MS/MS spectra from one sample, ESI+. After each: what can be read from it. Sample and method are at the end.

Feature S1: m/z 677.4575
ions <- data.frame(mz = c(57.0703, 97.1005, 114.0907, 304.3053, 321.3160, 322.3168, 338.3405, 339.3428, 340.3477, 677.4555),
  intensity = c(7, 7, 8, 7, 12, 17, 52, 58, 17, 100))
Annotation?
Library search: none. No confident formula. Observed at 1028 s.

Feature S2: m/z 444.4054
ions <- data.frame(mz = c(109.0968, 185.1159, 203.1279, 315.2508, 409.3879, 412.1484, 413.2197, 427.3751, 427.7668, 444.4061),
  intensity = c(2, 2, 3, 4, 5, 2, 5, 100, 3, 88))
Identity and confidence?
Ion C26H54NO4+, likely [M+NH4]+ of C26H50O4; structure open. Class: Fatty Acyls. A better scan would help confirm this. Estimated probability 0.88. Observed at 1029 s.
Peaks:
- 427.3751: C26H51O4+ loss of NH3
- 444.4061: C26H54NO4+ (precursor)
Chance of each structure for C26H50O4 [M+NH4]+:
- bis (2ethylhexyl) sebacate, CCCCC(CC)COC(=O)CCCCCCCCC(=O)OCC(CC)CCCC: 0.09
- bis(2,2,4-trimethylpentyl) decanedioate, CC(C)CC(C)(C)COC(=O)CCCCCCCCC(=O)OCC(C)(C)CC(C)C: 0.03
- not listed: 0.88

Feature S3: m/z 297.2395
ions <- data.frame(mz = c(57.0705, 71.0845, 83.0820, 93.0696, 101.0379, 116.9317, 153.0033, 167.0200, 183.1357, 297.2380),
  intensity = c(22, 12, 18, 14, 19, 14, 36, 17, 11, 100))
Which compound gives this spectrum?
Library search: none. No confident formula. Observed at 1030 s.

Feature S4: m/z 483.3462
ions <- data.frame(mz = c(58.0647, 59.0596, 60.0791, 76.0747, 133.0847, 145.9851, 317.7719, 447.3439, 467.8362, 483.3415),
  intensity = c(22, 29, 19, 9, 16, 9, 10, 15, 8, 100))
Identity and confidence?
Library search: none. No confident formula. Observed at 1031 s.

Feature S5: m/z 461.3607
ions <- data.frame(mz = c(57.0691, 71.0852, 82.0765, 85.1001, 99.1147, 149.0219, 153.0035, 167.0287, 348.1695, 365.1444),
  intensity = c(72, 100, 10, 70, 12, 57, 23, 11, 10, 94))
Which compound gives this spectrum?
Tentative composition C29H49O4+. The call may need more than this one scan. Estimated probability 0.61. Observed at 1032 s.
Peaks:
- 57.0691: C4H9+
- 71.0852: C5H11+
- 85.1001: C6H13+
- 149.0219: C8H5O3+

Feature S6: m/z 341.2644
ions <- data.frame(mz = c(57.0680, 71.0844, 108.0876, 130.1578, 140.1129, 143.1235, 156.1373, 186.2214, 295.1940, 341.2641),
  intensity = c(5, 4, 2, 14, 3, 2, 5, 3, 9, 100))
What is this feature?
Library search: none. No confident formula. Observed at 1033 s.

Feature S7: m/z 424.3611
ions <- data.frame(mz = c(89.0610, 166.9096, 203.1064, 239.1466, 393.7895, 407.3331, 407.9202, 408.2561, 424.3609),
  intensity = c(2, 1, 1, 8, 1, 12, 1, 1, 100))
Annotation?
Likely Laureth-5, CCCCCCCCCCCCOCCOCCOCCOCCOCCO or a close isomer (C22H46O6, [M+NH4]+). Class: Organooxygen compounds. Estimated probability 0.74. Observed at 1034 s.
Peaks:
- 239.1466: C10H23O6+
- 407.3331: C22H47O6+ loss of NH3
- 424.3609: C22H50NO6+ (precursor)
Chance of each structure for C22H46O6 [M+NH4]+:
- Laureth-5, CCCCCCCCCCCCOCCOCCOCCOCCOCCO: 0.74
- CCCCCCCCCCC(C)OCCOCCOCCOCCOCCO: 0.04
- not listed: 0.22

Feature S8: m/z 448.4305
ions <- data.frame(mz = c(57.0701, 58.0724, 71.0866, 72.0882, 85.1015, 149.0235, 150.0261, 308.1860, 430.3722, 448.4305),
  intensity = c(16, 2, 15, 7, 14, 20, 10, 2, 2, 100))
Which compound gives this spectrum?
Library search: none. No confident formula. Observed at 1034 s.

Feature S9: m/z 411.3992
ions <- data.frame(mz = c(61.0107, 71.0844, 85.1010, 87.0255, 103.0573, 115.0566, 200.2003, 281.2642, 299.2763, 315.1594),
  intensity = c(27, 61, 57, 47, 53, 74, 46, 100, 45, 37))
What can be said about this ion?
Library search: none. No confident formula. Observed at 1035 s.

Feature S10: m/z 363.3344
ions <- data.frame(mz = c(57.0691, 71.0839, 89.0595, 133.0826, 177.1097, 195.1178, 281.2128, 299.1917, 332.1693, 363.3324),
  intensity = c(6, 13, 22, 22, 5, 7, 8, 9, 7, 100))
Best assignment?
The ion is C21H44N2NaO+. Another ion of the same compound would help confirm this. Observed at 1036 s.

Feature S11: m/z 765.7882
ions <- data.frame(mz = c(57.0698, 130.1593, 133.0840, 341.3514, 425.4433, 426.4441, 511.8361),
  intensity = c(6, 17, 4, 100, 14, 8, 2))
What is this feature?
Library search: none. No confident formula. Observed at 1037 s.

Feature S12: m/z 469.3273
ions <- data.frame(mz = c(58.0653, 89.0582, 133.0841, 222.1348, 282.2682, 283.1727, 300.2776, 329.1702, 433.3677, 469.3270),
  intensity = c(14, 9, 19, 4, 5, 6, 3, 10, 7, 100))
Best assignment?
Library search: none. No confident formula. Observed at 1038 s.

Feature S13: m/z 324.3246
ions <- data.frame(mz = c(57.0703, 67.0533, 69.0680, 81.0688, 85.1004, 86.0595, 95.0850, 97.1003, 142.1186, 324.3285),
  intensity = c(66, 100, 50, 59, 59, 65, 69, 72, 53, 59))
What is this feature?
A weak lead: FA 21:1 amide, C21H41NO, [M+H]+. Estimated probability 0.54. Observed at 1040 s.
Peaks:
- 57.0703: C4H9+
- 67.0533: C5H7+
- 81.0688: C6H9+
- 85.1004: C6H13+
- 86.0595: C4H8NO+
- 95.0850: C7H11+
- 97.1003: C7H13+
- 324.3285: C21H42NO+ (precursor)

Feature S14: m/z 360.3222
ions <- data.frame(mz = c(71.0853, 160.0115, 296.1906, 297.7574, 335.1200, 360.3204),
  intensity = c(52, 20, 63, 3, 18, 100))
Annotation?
The ion is C22H43NNaO+. Another ion of the same compound would help confirm this. Observed at 1041 s.

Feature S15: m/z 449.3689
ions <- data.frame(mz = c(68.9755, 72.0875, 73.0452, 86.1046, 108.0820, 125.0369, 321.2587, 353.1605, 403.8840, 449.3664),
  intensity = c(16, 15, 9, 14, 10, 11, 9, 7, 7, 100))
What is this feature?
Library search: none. No confident formula. Observed at 1042 s.

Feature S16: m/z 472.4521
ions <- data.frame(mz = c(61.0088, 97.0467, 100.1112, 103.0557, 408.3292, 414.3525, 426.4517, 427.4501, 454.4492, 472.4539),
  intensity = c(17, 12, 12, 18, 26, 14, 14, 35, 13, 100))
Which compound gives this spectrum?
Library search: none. No confident formula. Observed at 1044 s.

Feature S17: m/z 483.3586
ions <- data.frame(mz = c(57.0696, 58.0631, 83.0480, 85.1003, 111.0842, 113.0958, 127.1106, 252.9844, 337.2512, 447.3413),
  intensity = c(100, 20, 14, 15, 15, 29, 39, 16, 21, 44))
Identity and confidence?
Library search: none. No confident formula. Observed at 1045 s.

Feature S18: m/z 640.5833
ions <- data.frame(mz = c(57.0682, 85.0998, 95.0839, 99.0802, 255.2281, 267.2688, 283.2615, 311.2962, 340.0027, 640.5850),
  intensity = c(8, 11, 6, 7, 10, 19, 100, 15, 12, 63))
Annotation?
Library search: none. No confident formula. Observed at 1045 s.

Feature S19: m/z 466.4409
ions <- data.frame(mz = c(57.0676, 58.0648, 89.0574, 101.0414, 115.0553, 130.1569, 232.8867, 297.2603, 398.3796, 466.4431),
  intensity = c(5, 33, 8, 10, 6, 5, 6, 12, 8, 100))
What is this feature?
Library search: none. Formula candidates: C33H56N+ 0.23. Precursor loses C5H8 to 398.3796. Observed at 1046 s.

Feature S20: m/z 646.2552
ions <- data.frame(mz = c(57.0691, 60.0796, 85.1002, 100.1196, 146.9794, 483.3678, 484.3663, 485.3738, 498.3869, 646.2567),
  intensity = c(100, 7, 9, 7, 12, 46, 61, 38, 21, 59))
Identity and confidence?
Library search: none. No confident formula. Observed at 1049 s.

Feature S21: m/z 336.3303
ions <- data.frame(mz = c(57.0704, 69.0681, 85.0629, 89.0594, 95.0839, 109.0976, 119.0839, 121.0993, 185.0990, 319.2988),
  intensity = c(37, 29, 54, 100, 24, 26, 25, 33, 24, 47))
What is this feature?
The ion is C22H42NO+. A better scan would help confirm this. Much of the strong signal is not assigned to this ion. Observed at 1050 s.

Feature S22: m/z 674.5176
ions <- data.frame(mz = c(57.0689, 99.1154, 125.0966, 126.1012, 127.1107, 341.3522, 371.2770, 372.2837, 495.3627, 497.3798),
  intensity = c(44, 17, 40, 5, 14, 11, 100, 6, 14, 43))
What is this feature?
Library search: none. No confident formula. Observed at 1050 s.

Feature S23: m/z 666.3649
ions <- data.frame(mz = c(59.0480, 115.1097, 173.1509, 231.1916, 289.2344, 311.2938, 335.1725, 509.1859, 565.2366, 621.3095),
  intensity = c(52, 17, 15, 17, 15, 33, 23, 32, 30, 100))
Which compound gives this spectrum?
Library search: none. No confident formula. Precursor loses C2H7N to 621.3095. Observed at 1051 s.

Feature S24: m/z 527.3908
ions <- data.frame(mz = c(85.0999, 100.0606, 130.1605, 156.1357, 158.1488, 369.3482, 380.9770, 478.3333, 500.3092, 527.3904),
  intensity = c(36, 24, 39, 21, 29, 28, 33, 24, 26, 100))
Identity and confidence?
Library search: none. No confident formula. Observed at 1055 s.

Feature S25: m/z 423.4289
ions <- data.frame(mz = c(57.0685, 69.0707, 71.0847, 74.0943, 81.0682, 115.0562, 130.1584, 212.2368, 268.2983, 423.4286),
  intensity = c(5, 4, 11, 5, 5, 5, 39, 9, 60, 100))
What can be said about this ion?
Tentative composition C27H55N2O+. A better scan would help confirm this. Estimated probability 0.72. Observed at 1056 s.
Peaks:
- 57.0685: C4H9+
- 69.0707: C5H9+
- 71.0847: C5H11+
- 130.1584: C8H20N+
- 212.2368: C14H30N+
- 268.2983: C18H38N+
- 423.4286: C27H55N2O+ (precursor)
Chance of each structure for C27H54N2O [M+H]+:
- CCCCCCCCC=CCCCCCCCCNC(=O)NCCCCCCCC (in silico): 0.13
- not listed: 0.87

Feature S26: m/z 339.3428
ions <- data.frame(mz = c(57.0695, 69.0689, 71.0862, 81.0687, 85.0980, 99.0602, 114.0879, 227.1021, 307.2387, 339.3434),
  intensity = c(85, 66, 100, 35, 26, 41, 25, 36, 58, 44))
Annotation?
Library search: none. No confident formula. Observed at 1056 s.

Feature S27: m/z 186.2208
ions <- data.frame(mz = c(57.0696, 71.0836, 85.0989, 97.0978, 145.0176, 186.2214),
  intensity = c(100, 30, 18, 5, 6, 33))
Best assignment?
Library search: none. Formula candidates: C12H28N+ 0.12. Observed at 1061 s.

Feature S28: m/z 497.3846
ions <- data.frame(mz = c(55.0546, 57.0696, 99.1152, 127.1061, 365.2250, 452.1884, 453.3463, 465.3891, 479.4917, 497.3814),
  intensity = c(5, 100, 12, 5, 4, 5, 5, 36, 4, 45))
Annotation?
Ion C29H53O6+, likely [M+H-H2O]+ of C29H54O7; structure open. A better scan would help confirm this. Estimated probability 0.78. Observed at 1062 s.
Peaks:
- 55.0546: C4H7+
- 57.0696: C4H9+
- 99.1152: C7H15+
- 497.3814: C29H53O6+ (precursor)
Chance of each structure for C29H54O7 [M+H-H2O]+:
- CCCCC(CC)C(=O)OCC(CO)(COC(=O)C(CC)CCCC)COC(=O)C(CC)CCCC: 0.35
- CCCC(CCC)C(=O)OCC(CO)(COC(=O)C(CCC)CCC)COC(=O)C(CCC)CCC (in silico): 0.03
- not listed: 0.62

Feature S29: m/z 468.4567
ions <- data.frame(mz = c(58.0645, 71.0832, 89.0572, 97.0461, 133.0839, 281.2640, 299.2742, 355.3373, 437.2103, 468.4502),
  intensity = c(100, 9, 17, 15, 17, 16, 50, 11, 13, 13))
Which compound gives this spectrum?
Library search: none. No confident formula. Observed at 1063 s.

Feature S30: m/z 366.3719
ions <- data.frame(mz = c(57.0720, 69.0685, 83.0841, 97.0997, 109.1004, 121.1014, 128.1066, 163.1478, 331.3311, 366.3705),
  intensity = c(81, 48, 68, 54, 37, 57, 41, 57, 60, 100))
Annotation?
Tentative composition C24H48NO+. Estimated probability 0.58. Observed at 1064 s.
Peaks:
- 69.0685: C5H9+
- 83.0841: C6H11+
- 97.0997: C7H13+
- 109.1004: C8H13+
- 121.1014: C9H13+
- 128.1066: C7H14NO+
- 163.1478: C12H19+
- 366.3705: C24H48NO+ (precursor)

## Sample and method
Instrument: 6545 Q-TOF LC/MS
Run type: blank
Project: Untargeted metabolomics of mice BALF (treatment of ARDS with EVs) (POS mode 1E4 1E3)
Keywords: BALF, Mouse, ARDS, lung inflammation, Extracellular vesicles
Accession: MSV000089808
